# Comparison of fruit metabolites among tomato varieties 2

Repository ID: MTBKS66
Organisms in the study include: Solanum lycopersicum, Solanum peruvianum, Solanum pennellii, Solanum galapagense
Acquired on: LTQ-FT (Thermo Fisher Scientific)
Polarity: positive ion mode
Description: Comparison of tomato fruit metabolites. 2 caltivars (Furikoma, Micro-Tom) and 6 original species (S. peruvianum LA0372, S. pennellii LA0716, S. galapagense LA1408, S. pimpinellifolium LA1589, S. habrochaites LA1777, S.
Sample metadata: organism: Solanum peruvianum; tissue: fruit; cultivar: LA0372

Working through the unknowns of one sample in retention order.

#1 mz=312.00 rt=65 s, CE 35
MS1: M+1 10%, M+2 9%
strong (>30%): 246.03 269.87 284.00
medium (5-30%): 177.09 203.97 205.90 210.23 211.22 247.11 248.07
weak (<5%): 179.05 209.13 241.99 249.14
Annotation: Reads as inorganic or metal-containing ion. This scan alone may not settle the call. (p = 0.78)

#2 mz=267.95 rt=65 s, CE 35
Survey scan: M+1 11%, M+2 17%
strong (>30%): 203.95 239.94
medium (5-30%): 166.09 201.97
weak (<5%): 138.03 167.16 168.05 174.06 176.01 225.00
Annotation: Reads as inorganic or metal-containing ion. This scan alone may not settle the call. (p = 0.78)

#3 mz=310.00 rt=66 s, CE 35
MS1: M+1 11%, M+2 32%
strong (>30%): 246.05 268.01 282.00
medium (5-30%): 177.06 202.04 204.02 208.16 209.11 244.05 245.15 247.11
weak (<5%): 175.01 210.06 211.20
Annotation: Reads as inorganic or metal-containing ion. This scan alone may not settle the call. (p = 0.78)

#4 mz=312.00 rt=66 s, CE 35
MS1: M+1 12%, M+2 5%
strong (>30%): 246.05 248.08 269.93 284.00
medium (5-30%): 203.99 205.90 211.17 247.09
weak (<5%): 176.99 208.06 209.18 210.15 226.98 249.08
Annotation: Reads as inorganic or metal-containing ion. This scan alone may not settle the call. (p = 0.78)

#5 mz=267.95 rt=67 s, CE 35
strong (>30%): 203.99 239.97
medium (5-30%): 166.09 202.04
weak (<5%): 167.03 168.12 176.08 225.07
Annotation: Reads as inorganic or metal-containing ion. (p = 0.80)

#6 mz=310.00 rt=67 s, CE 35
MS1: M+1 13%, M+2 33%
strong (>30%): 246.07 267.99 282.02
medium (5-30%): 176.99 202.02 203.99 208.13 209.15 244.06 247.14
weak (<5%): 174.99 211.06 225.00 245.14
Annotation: Reads as inorganic or metal-containing ion. This scan alone may not settle the call. (p = 0.78)

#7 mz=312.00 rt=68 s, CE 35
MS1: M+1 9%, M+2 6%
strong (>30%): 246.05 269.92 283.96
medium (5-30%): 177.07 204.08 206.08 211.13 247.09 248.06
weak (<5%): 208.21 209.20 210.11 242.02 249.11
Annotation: Reads as inorganic or metal-containing ion. This scan alone may not settle the call. (p = 0.78)

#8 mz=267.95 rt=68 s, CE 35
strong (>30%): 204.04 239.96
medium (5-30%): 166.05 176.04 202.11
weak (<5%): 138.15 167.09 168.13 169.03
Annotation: Reads as inorganic or metal-containing ion. This scan alone may not settle the call. (p = 0.78)

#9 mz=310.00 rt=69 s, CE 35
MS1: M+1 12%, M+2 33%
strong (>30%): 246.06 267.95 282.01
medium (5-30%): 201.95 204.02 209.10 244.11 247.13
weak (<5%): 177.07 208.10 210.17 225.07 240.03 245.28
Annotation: Reads as inorganic or metal-containing ion. This scan alone may not settle the call. (p = 0.78)

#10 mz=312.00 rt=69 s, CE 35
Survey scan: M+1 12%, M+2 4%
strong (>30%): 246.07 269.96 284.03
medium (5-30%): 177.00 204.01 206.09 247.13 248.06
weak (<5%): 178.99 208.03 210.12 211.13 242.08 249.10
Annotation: Reads as inorganic or metal-containing ion. This scan alone may not settle the call. (p = 0.78)

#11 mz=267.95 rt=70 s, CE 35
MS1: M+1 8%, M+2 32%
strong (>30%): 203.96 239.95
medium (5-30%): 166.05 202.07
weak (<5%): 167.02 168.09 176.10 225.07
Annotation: Reads as inorganic or metal-containing ion. This scan alone may not settle the call. (p = 0.78)

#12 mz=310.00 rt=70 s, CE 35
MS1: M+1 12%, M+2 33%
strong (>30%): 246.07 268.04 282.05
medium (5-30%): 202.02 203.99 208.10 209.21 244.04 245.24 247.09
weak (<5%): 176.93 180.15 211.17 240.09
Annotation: Reads as inorganic or metal-containing ion. This scan alone may not settle the call. (p = 0.78)

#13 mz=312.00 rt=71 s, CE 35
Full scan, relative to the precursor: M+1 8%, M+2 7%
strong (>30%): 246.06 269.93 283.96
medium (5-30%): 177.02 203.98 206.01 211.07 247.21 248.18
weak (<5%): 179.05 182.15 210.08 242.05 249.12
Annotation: Reads as inorganic or metal-containing ion. This scan alone may not settle the call. (p = 0.78)

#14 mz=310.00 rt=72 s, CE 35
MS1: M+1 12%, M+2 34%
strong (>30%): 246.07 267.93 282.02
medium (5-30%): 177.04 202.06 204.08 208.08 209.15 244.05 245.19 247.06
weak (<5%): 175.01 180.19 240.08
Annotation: Reads as inorganic or metal-containing ion. This scan alone may not settle the call. (p = 0.78)

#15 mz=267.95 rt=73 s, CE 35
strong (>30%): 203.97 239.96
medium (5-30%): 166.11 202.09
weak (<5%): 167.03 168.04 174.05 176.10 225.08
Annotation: Reads as inorganic or metal-containing ion. This scan alone may not settle the call. (p = 0.78)

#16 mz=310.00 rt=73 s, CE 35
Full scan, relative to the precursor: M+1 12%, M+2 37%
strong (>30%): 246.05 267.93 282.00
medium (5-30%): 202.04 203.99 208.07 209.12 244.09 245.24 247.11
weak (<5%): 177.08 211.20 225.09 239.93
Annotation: Reads as inorganic or metal-containing ion. This scan alone may not settle the call. (p = 0.78)

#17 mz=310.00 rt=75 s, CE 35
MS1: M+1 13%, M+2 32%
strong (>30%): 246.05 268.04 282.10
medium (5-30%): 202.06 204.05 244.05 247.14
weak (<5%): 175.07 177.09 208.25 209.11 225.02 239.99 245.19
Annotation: Reads as inorganic or metal-containing ion. This scan alone may not settle the call. (p = 0.78)

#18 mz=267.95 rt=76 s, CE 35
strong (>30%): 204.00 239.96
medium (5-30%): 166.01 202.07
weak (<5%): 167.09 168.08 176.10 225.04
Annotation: Reads as inorganic or metal-containing ion. This scan alone may not settle the call. (p = 0.78)

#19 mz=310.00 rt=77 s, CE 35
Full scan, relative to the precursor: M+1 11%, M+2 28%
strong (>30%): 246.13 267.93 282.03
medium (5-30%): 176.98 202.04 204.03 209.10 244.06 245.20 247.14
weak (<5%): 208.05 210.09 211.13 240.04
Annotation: Reads as inorganic or metal-containing ion. This scan alone may not settle the call. (p = 0.78)

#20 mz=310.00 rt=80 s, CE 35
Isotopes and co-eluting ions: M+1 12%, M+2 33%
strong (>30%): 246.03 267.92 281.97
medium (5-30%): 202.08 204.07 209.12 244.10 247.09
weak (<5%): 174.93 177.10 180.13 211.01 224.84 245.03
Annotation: Reads as inorganic or metal-containing ion. This scan alone may not settle the call. (p = 0.78)

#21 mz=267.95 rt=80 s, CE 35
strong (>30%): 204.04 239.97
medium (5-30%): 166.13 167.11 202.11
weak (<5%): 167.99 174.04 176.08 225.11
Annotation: Reads as inorganic or metal-containing ion. This scan alone may not settle the call. (p = 0.78)

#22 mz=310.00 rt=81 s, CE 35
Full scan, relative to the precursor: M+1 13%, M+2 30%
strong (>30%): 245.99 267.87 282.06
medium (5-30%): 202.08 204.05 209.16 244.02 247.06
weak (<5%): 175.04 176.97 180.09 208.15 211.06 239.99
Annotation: Reads as inorganic or metal-containing ion. This scan alone may not settle the call. (p = 0.78)

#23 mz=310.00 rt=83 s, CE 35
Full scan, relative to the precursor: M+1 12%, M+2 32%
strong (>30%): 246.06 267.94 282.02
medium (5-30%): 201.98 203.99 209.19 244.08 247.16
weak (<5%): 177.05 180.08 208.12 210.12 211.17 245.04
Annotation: Reads as inorganic or metal-containing ion. This scan alone may not settle the call. (p = 0.78)

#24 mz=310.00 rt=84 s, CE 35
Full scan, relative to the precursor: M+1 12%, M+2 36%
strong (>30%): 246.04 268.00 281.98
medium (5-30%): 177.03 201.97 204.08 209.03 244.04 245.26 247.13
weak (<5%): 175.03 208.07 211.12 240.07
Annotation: Reads as inorganic or metal-containing ion. This scan alone may not settle the call. (p = 0.78)

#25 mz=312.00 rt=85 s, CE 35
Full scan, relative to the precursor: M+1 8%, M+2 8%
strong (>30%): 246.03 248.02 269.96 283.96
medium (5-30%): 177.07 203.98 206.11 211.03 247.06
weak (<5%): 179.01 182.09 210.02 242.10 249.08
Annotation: Reads as inorganic or metal-containing ion. This scan alone may not settle the call. (p = 0.78)

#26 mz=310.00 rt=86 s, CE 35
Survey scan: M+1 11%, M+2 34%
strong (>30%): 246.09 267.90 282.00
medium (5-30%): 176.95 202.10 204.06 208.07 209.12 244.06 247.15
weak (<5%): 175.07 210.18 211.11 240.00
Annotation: Reads as inorganic or metal-containing ion. This scan alone may not settle the call. (p = 0.78)

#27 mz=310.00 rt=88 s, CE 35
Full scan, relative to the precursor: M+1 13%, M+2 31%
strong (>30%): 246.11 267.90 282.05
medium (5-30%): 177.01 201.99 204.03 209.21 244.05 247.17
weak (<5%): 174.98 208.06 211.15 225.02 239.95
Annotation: Reads as inorganic or metal-containing ion. This scan alone may not settle the call. (p = 0.78)

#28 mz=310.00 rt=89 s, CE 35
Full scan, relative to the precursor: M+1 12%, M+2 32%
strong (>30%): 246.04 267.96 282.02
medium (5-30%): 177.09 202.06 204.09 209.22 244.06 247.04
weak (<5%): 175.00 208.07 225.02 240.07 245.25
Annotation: Reads as inorganic or metal-containing ion. This scan alone may not settle the call. (p = 0.78)

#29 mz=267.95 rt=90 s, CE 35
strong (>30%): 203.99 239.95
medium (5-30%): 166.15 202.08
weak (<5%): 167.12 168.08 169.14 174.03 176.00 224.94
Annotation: Reads as inorganic or metal-containing ion. This scan alone may not settle the call. (p = 0.78)
